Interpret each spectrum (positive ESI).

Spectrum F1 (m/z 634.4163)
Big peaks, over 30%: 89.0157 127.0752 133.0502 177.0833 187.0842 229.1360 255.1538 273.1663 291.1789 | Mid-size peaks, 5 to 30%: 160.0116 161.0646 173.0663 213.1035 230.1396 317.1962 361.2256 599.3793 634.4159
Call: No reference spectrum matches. No formula scored well. Neutral losses: H2O + NH3 to 599.3793. Low-mass fragments fit 127.0752 C7H11O2+. RT = 3.1 min

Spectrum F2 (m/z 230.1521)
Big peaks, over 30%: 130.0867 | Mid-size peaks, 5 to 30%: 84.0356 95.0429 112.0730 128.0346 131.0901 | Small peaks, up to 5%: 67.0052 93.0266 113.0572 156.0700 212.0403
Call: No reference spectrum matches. No formula scored well. Low-mass fragments fit 130.0867 C6H12NO2+, 128.0346 C5H6NO3+. RT = 3.0 min

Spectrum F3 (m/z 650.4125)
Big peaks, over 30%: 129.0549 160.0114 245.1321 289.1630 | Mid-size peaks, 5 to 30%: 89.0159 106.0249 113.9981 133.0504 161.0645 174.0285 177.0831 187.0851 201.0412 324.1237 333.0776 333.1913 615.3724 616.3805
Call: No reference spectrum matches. No formula scored well. Low-mass fragments fit 133.0504 C6H5N4+, 129.0549 C6H9O3+. RT = 2.9 min

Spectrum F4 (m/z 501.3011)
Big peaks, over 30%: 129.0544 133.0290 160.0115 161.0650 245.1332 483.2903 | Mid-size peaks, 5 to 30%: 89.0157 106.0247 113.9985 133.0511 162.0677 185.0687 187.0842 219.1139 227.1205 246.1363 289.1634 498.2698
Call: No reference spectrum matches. No formula scored well. Neutral losses: H2O to 483.2903. Low-mass fragments fit 133.0511 C6H5N4+, 129.0544 C6H9O3+. RT = 2.9 min

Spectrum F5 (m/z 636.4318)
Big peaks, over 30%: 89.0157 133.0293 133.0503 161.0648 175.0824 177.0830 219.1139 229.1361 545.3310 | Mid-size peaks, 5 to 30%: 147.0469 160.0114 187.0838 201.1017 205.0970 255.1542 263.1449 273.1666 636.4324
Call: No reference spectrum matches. No formula scored well. RT = 3.1 min

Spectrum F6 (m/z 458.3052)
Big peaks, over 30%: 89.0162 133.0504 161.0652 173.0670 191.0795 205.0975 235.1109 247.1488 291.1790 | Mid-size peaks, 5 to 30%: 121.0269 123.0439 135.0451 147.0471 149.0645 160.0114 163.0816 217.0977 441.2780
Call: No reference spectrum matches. No formula scored well. Neutral losses: NH3 to 441.2780. Low-mass fragments fit 123.0439 C7H7O2+. RT = 3.2 min

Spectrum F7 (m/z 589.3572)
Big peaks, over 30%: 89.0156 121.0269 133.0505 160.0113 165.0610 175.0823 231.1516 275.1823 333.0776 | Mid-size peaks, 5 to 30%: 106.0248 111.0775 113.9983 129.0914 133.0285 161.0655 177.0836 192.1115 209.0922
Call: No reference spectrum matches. No formula scored well. Low-mass fragments fit 133.0505 C6H5N4+, 129.0914 C7H13O2+. RT = 3.0 min

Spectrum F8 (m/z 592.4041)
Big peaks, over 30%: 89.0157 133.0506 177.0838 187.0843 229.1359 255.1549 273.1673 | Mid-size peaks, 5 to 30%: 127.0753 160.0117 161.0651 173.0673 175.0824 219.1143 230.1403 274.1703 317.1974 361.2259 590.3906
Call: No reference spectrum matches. No formula scored well. Low-mass fragments fit 133.0506 C6H5N4+, 127.0753 C7H11O2+. RT = 3.1 min

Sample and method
Organism: Pseudo-nitzschia multistriata
Mass spectrometer: impact HD
Extract: methanol; C18 solid phase extraction
Material: culture supernatant (exometabolome)
Project: Pseudo-nitzschia multistriata
MassIVE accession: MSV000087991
